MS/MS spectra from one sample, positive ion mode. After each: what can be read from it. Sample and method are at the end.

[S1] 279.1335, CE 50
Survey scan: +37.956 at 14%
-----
52.945 [30]
60.081 [71] C3H10N+
146.061 [51] C9H8NO+
148.039 [100] C8H6NO2+
201.047 [49]
-----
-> Best ion formula, uncertain: C14H19N2O4+. RT = 338 s

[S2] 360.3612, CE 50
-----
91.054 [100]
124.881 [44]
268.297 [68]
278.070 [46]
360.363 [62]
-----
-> Tentatively Cetalkonium, CCCCCCCCCCCCCCCC[N+](C)(C)Cc1ccccc1 or a related isomer (C25H46N, [M]+). RT = 307 s

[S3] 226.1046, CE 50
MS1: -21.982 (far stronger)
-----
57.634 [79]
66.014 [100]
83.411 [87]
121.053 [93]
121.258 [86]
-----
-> Ion formula C9H17NNaO4+; adduct and structure open. Another ion of the same compound would help confirm this. Some main peaks are unassigned, so the spectrum may be mixed. RT = 318 s

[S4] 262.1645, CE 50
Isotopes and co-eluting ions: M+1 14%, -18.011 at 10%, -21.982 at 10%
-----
59.049 [14] C3H7O+
60.252 [9]
67.457 [11]
70.164 [10]
85.028 [100] C4H5O2+
188.378 [10]
262.165 [32] C12H24NO5+ (precursor)
-----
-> Ion formula C12H24NO5+; adduct and structure open. Class: Fatty Acyls. RT = 334 s

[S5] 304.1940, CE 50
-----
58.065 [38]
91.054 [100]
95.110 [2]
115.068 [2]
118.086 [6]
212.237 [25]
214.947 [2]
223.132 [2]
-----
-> Ion formula C14H27N2O5+; adduct and structure open. What was isolated is the M+1 isotope of that ion. The spectrum may be mixed. RT = 352 s

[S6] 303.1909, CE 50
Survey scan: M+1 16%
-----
53.984 [10]
54.360 [9]
89.391 [10]
94.330 [12]
106.791 [9]
118.086 [100] C5H12NO2+
119.672 [10]
128.689 [10]
212.204 [9]
-----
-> Best ion formula, uncertain: C14H27N2O5+. RT = 349 s

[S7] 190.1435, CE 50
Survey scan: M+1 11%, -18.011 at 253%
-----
56.950 [50]
58.065 [100] C3H8N+
131.070 [67] C6H11O3+
190.144 [69] C9H20NO3+ (precursor)
-----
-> Ion C9H20NO3+, likely [M+H]+ of C9H19NO3; structure open. RT = 347 s

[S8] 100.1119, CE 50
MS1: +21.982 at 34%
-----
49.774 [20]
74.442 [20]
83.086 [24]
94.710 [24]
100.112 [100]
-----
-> Ion formula C6H14N+; adduct and structure open. This scan alone may not settle the call. RT = 337 s

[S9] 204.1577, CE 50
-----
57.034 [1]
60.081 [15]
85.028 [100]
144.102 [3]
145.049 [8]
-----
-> Small ions: 60.081 C3H10N+. Formula: undetermined. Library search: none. The spectrum may be mixed. RT = 315 s

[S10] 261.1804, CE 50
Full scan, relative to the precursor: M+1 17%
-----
50.842 [7]
118.086 [27] C5H12NO2+
144.102 [100] C7H14NO2+
-----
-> Ion formula C12H25N2O4+; adduct and structure open. RT = 354 s

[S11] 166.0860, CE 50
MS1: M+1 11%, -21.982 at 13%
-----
44.753 [3]
90.610 [3]
103.054 [8] C8H7+
107.049 [3]
120.081 [100] C8H10N+ phenylalanine immonium
157.757 [3]
-----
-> Best structure, with high confidence: Phenylalanine, NC(Cc1ccccc1)C(=O)O (C9H11NO2, [M+H]+). Class: Carboxylic acids and derivatives. RT = 312 s.
Chance of each structure for C9H11NO2 [M+H]+: Phenylalanine, NC(Cc1ccccc1)C(=O)O: 0.94; none of these: 0.06

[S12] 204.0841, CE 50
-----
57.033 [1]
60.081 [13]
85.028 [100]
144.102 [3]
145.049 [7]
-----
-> Small ions: 60.081 C3H10N+. Formula candidates: C6H15NNaO5+ (91% of fragment height). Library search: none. The spectrum may be mixed. RT = 309 s

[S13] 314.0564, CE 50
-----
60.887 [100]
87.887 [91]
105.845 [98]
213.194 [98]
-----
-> Likely inorganic or metal-containing ion. RT = 337 s

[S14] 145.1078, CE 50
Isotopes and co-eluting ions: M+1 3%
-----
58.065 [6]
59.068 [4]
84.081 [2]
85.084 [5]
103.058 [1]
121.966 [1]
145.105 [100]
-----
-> Small ions: 84.081 C5H10N+, 58.065 C3H8N+. Often a marker: 84.081 (lysine or pipecolate immonium); isomers are possible. Formula: undetermined. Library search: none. RT = 338 s

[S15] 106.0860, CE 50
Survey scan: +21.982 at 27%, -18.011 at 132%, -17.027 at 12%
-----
58.065 [100] C3H8N+
63.100 [14]
87.302 [13]
106.086 [92] C4H12NO2+ (precursor)
-----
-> Ion C4H12NO2+, likely [M+H]+ of C4H11NO2; structure open. This scan alone may not settle the call. RT = 318 s.
Chance of each structure for C4H8O2 [M+NH4]+: 4-Hydroxy-2-butanone, CC(=O)CCO: 0.13; none of these: 0.87

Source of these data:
Organism: Homo sapiens (uninfected)
Acquired on: Thermo Orbitrap Exploris 240
Material: red blood cells
Time: 8 h
Dose: 41 µM
Health: uninfected
Run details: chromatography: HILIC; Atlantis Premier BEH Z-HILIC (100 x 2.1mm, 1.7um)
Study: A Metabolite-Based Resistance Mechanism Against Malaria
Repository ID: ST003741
